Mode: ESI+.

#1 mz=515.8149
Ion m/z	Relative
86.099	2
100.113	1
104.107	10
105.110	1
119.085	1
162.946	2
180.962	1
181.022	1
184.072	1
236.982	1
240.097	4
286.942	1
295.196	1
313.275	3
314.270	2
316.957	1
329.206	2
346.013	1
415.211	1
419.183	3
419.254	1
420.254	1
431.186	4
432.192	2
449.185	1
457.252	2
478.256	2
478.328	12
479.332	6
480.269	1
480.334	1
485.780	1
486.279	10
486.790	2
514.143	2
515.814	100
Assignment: Small ions: 119.085 C9H11+, 104.107 C5H14NO+. Commonly read as 104.107 (choline), though other structures fit. Formula: undetermined. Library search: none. Elutes at 1.7 min.

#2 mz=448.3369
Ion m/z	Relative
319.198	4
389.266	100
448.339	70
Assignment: A weak lead: CAR 18:1, C25H47NO4, [M+Na]+. Elutes at 1.9 min.
Assigned peaks: 389.266: C22H38NaO4+ (C3H9N lost) | 448.339: C25H47NNaO4+ (precursor)

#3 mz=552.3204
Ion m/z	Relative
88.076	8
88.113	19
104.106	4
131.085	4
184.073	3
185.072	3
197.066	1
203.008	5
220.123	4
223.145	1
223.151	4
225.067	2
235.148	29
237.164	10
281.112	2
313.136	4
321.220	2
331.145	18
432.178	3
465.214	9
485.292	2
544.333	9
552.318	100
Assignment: Small ions: 131.085 C10H11+, 104.106 C5H14NO+, 88.113 C5H14N+, 88.076 C4H10NO+. Formula: undetermined. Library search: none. Elutes at 1.9 min.

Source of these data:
Species: Ovis aries
Treatment: gestational BPA
Dose: medium
Material: plasma
Study: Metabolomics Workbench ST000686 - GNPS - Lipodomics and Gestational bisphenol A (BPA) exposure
